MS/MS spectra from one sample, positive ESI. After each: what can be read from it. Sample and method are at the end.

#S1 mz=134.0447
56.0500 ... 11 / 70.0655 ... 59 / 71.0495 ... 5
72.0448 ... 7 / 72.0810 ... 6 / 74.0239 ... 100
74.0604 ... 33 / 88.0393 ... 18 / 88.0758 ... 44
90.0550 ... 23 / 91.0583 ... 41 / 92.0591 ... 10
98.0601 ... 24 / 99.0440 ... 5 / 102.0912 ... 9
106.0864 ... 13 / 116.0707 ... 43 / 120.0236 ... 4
Tentatively Aspartic acid, NC(CC(=O)O)C(=O)O (C4H7NO4, [M+H]+). Eluted at 0.3 min.

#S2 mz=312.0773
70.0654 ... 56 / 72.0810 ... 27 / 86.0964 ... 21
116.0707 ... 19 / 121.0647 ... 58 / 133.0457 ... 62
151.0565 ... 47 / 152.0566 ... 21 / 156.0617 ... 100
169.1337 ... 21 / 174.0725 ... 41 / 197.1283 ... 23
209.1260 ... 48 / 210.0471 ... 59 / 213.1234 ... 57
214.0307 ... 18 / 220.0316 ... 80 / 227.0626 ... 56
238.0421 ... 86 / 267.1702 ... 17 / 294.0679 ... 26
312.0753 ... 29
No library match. Formula: undetermined. Precursor loses H2O to 294.0679. Low-mass fragments fit 121.0647 C8H9O+, 86.0964 C5H12N+, 72.0810 C4H10N+, 70.0654 C4H8N+. Commonly read as 86.0964 (leucine or isoleucine immonium), 70.0654 (proline immonium), though other structures fit. Eluted at 0.4 min.

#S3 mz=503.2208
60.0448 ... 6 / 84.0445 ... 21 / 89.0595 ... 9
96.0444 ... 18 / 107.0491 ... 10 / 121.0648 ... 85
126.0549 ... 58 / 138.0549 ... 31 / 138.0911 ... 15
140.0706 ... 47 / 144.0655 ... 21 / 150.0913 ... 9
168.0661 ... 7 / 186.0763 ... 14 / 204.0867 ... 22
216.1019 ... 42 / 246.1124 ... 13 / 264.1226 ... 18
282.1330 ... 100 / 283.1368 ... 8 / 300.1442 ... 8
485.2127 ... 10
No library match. Formula candidates: C26H35N2O6S+, score 0.47; C22H35N2O11+, score 0.16; C20H36N2NaO11+, score 0.11. Low-mass fragments fit 168.0661 C8H10NO3+, 150.0913 C9H12NO+, 144.0655 C6H10NO3+, 140.0706 C7H10NO2+, 138.0911 C8H12NO+, 138.0549 C7H8NO2+, 126.0549 C6H8NO2+, 121.0648 C8H9O+, 107.0491 C7H7O+, 96.0444 C5H6NO+, 89.0595 C4H9O2+, 84.0445 C4H6NO+, 60.0448 C2H6NO+. Commonly read as 84.0445 (glutamate or glutamine fragment), though other structures fit. Eluted at 0.4 min.

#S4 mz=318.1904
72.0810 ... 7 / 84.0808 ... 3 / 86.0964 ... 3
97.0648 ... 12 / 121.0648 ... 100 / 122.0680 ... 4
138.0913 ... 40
Best ion formula, uncertain: C15H28NO6+. This ion alone may not settle the call. Eluted at 0.5 min.
Fragment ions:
- 72.0810: C4H10N+
- 97.0648: C6H9O+
- 121.0648: C8H9O+
- 138.0913: C8H12NO+

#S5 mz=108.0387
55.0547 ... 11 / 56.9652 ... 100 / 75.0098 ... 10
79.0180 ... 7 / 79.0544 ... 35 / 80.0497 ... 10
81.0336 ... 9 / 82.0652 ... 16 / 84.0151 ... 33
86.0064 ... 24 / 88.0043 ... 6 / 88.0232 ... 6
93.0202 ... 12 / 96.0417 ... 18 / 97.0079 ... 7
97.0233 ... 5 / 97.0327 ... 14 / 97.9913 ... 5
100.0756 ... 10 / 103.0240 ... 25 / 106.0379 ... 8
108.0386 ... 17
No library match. Formula: undetermined. Eluted at 0.5 min.

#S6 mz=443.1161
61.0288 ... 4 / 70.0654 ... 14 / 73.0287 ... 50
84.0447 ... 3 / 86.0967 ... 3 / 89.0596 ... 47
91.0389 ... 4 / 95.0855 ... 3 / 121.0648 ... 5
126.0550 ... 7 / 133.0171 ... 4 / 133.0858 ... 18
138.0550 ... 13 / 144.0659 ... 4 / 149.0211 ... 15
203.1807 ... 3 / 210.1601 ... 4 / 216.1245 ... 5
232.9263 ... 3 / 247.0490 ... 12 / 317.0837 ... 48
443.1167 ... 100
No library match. Formula: undetermined. Low-mass fragments fit 144.0659 C6H10NO3+, 138.0550 C7H8NO2+, 126.0550 C6H8NO2+, 121.0648 C8H9O+, 95.0855 C7H11+, 91.0389 C3H7O3+, 89.0596 C4H9O2+, 86.0967 C5H12N+, 84.0447 C4H6NO+, 73.0287 C3H5O2+, 70.0654 C4H8N+, 61.0288 C2H5O2+. Commonly read as 89.0596 (polyethylene glycol unit), 70.0654 (proline immonium), though other structures fit. Eluted at 0.6 min.

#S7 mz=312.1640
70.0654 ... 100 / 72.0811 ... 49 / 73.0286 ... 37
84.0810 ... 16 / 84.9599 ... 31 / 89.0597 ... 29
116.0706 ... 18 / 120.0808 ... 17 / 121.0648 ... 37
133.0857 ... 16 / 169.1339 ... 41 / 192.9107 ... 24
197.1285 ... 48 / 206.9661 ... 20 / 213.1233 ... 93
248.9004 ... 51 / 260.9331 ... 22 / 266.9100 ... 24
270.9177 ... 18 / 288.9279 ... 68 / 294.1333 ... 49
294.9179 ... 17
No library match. Formula: undetermined. Low-mass fragments fit 121.0648 C8H9O+, 120.0808 C8H10N+, 116.0706 C5H10NO2+, 89.0597 C4H9O2+, 84.0810 C5H10N+, 73.0286 C3H5O2+, 72.0811 C4H10N+, 70.0654 C4H8N+. Commonly read as 120.0808 (phenylalanine immonium), 89.0597 (polyethylene glycol unit), 84.0810 (lysine or pipecolate immonium), though other structures fit. Eluted at 0.6 min.

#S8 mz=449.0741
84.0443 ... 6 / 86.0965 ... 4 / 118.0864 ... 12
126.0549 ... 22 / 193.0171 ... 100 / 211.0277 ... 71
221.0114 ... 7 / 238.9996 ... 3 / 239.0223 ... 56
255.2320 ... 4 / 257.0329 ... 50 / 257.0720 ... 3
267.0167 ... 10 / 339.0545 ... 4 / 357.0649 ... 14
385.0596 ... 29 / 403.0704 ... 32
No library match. Formula candidates: C20H18ClN2O8+, score 0.23. Precursor loses CH2O2 to 403.0704, CH2O2 + H2O to 385.0596. Low-mass fragments fit 126.0549 C6H8NO2+, 118.0864 C5H12NO2+, 84.0443 C4H6NO+. Eluted at 0.9 min.

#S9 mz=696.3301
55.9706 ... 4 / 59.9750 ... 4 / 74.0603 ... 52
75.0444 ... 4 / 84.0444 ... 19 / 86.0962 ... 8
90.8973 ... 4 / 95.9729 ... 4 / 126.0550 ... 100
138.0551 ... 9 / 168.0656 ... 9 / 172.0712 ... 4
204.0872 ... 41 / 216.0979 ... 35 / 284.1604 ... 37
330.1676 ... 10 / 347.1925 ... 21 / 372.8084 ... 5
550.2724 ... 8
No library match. Formula: undetermined. Low-mass fragments fit 168.0656 C8H10NO3+, 138.0551 C7H8NO2+, 126.0550 C6H8NO2+, 86.0962 C5H12N+, 84.0444 C4H6NO+, 74.0603 C3H8NO+. Commonly read as 84.0444 (glutamate or glutamine fragment), though other structures fit. Eluted at 1.0 min.

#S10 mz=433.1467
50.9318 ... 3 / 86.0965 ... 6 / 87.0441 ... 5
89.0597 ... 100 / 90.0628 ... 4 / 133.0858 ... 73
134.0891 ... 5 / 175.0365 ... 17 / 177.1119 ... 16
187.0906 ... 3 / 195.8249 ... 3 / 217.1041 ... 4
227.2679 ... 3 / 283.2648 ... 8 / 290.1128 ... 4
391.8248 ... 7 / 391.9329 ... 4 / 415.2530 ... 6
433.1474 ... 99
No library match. Formula: undetermined. Low-mass fragments fit 89.0597 C4H9O2+, 86.0965 C5H12N+. Commonly read as 89.0597 (polyethylene glycol unit), though other structures fit. Eluted at 1.1 min.

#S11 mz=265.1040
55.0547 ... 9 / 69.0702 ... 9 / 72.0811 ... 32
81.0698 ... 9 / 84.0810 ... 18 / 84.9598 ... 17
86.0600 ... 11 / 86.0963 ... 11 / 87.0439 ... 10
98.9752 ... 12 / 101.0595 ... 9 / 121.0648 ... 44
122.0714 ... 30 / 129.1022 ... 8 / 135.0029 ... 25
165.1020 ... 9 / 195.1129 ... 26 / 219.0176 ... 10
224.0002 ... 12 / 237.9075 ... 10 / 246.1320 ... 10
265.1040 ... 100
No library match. Formula candidates: C10H13N6O3+, score 0.16. Low-mass fragments fit 129.1022 C6H13N2O+, 122.0714 C6H8N3+, 121.0648 C8H9O+, 101.0595 C5H9O2+, 87.0439 C4H7O2+, 86.0963 C5H12N+, 86.0600 C4H8NO+, 81.0698 C6H9+, 72.0811 C4H10N+, 69.0702 C5H9+, 55.0547 C4H7+. Commonly read as 86.0963 (leucine or isoleucine immonium), though other structures fit. Eluted at 1.1 min.

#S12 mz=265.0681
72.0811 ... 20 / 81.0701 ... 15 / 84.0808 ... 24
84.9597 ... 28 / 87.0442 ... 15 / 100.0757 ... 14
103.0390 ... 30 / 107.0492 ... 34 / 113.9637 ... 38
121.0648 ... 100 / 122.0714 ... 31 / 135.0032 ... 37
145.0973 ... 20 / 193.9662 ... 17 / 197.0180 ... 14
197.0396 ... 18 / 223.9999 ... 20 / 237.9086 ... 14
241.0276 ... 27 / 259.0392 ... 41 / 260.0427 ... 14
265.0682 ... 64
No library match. Formula: undetermined. Low-mass fragments fit 145.0973 C6H13N2O2+, 122.0714 C6H8N3+, 121.0648 C8H9O+, 107.0492 C7H7O+, 103.0390 C4H7O3+, 100.0757 C5H10NO+, 87.0442 C4H7O2+, 84.0808 C5H10N+, 81.0701 C6H9+, 72.0811 C4H10N+. Commonly read as 84.0808 (lysine or pipecolate immonium), though other structures fit. Eluted at 1.3 min.

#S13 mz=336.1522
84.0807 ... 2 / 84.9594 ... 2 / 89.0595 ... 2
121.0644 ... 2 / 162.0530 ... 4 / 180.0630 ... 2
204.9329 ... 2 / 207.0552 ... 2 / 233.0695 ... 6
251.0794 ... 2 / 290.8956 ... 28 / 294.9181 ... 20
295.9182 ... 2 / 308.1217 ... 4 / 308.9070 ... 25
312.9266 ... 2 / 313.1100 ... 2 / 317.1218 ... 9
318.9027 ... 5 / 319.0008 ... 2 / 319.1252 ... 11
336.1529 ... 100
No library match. Formula: undetermined. Precursor loses NH3 to 319.1252, C2H4 to 308.1217. Low-mass fragments fit 89.0595 C4H9O2+, 84.0807 C5H10N+. Eluted at 1.6 min.

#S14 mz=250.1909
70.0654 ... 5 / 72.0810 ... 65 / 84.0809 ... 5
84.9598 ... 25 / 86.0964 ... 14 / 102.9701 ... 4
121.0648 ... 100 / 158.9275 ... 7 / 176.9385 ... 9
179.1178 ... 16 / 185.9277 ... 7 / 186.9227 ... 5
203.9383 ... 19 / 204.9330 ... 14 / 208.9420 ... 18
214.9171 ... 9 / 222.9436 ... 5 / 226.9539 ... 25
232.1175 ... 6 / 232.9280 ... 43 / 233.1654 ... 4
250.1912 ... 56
Best ion formula, uncertain: C14H24N3O+. Eluted at 1.7 min.
Fragment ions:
- 70.0654: C4H8N+
- 72.0810: C4H10N+
- 84.0809: C5H10N+
- 86.0964: C5H12N+
- 121.0648: C8H9O+
- 179.1178: C10H15N2O+ (C4H9N lost)
- 233.1654: C14H21N2O+ (NH3 lost)
- 250.1912: C14H24N3O+ precursor

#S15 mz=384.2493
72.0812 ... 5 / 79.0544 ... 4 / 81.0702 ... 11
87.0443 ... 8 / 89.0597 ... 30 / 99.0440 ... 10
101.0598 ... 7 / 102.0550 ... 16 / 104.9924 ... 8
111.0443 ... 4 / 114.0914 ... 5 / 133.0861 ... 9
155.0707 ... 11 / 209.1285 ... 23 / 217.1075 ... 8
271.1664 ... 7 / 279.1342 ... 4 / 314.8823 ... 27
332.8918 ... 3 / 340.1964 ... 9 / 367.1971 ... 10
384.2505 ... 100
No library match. Formula: undetermined. Low-mass fragments fit 155.0707 C8H11O3+, 114.0914 C6H12NO+, 111.0443 C6H7O2+, 102.0550 C4H8NO2+, 101.0598 C5H9O2+, 99.0440 C5H7O2+, 89.0597 C4H9O2+, 87.0443 C4H7O2+, 81.0702 C6H9+, 79.0544 C6H7+, 72.0812 C4H10N+. Commonly read as 89.0597 (polyethylene glycol unit), though other structures fit. Eluted at 2.0 min.

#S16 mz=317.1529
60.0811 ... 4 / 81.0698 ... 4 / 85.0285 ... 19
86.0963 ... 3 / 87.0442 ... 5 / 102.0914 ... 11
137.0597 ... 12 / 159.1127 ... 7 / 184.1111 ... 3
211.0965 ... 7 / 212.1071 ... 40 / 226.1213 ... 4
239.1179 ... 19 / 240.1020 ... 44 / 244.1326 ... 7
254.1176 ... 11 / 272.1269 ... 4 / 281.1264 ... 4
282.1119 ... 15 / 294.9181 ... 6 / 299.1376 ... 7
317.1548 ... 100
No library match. Formula: undetermined. Low-mass fragments fit 159.1127 C7H15N2O2+, 102.0914 C5H12NO+, 87.0442 C4H7O2+, 86.0963 C5H12N+, 85.0285 C4H5O2+, 81.0698 C6H9+, 60.0811 C3H10N+. Commonly read as 85.0285 (the acylcarnitine marker), though other structures fit. Eluted at 2.1 min.

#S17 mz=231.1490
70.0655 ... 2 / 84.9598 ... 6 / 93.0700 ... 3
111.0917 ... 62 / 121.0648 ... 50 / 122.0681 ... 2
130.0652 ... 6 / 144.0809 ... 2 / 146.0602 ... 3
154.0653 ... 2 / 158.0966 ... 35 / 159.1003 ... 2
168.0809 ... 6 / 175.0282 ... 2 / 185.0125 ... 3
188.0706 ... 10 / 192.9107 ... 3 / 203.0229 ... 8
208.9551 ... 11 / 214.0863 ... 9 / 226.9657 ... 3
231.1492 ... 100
Best ion formula, uncertain: C14H19N2O+. Eluted at 2.2 min.
Fragment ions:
- 93.0700: C7H9+
- 111.0917: C6H11N2+
- 121.0648: C8H9O+
- 130.0652: C9H8N+
- 146.0602: C9H8NO+ (C5H11N lost)
- 158.0966: C11H12N+ (C3H7NO lost)
- 168.0809: C12H10N+ (C2H9NO lost)
- 231.1492: C14H19N2O+ precursor

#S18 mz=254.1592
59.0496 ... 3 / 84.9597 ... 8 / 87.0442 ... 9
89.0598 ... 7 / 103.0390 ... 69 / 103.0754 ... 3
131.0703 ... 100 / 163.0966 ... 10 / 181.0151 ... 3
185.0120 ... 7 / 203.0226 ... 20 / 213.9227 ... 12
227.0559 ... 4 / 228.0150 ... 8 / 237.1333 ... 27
Tentatively ethyl 2-[2-[2-(2-hydroxyethoxy)ethoxy]ethoxy]acetate, CCOC(=O)COCCOCCOCCO (C10H20O6, [M+NH4]+). Likely class: Carboxylic acids and derivatives. Eluted at 2.2 min.
Ranked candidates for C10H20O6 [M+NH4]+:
- ethyl 2-[2-[2-(2-hydroxyethoxy)ethoxy]ethoxy]acetate, CCOC(=O)COCCOCCOCCO: 0.59
- not listed: 0.41
Fragment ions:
- 87.0442: C4H7O2+
- 89.0598: C4H9O2+
- 103.0390: C4H7O3+
- 131.0703: C6H11O3+
- 163.0966: C7H15O4+ (C3H9NO2 lost)
- 237.1333: C10H21O6+ (NH3 lost)

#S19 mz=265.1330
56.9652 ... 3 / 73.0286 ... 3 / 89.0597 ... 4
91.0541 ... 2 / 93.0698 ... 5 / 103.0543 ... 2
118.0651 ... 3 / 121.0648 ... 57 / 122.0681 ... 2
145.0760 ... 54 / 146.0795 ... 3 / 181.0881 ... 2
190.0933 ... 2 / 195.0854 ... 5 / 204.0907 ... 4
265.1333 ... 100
Likely formula C17H16N2O ([M+H]+, ion C17H17N2O+). Eluted at 3.2 min.
Ranked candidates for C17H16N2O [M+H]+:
- Oc1ccc(CCN=Cc2c[nH]c3ccccc23)cc1 (in silico): 0.13
- not listed: 0.87
Fragment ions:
- 93.0698: C7H9+
- 118.0651: C8H8N+
- 121.0648: C8H9O+
- 145.0760: C9H9N2+
- 265.1333: C17H17N2O+ precursor

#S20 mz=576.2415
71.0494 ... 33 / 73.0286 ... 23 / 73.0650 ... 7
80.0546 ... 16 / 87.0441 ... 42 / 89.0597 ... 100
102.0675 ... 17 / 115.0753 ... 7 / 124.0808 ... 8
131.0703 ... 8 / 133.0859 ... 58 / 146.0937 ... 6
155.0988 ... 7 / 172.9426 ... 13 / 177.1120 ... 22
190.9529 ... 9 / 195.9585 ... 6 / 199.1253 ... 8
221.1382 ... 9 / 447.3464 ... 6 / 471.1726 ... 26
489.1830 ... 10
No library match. Formula: undetermined. Low-mass fragments fit 131.0703 C6H11O3+, 115.0753 C6H11O2+, 89.0597 C4H9O2+, 87.0441 C4H7O2+, 73.0650 C4H9O+, 73.0286 C3H5O2+, 71.0494 C4H7O+. Commonly read as 89.0597 (polyethylene glycol unit), though other structures fit. Eluted at 3.9 min.

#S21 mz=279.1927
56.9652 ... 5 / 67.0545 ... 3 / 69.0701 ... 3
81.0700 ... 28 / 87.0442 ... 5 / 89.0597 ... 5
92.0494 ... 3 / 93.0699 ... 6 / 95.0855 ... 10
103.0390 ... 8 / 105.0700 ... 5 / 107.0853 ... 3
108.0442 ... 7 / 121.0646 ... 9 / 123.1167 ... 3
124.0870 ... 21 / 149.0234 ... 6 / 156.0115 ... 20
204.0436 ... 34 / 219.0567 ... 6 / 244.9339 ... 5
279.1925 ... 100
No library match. Formula: undetermined. Low-mass fragments fit 124.0870 C6H10N3+, 123.1167 C9H15+, 103.0390 C4H7O3+, 95.0855 C7H11+, 89.0597 C4H9O2+, 87.0442 C4H7O2+, 81.0700 C6H9+, 69.0701 C5H9+, 67.0545 C5H7+. Commonly read as 89.0597 (polyethylene glycol unit), though other structures fit. Eluted at 3.9 min.

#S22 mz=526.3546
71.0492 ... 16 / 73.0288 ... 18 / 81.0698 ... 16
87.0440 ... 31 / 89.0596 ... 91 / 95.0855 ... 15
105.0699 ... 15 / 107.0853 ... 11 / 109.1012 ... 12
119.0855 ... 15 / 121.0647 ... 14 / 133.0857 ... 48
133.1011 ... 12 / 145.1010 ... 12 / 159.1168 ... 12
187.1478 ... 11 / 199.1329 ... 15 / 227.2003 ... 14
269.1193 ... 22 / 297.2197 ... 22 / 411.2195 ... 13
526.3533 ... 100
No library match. Formula: undetermined. Low-mass fragments fit 159.1168 C12H15+, 145.1010 C11H13+, 121.0647 C8H9O+, 119.0855 C9H11+, 109.1012 C8H13+, 107.0853 C8H11+, 105.0699 C8H9+, 95.0855 C7H11+, 89.0596 C4H9O2+, 87.0440 C4H7O2+, 81.0698 C6H9+, 73.0288 C3H5O2+, 71.0492 C4H7O+. Commonly read as 89.0596 (polyethylene glycol unit), though other structures fit. Eluted at 4.0 min.

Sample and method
Organism: Homo sapiens
Instrument: Q Exactive
Study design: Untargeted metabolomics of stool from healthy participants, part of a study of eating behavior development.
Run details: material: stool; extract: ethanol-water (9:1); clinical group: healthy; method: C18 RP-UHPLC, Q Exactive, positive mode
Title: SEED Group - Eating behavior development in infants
Tags: Metabolomics
Repository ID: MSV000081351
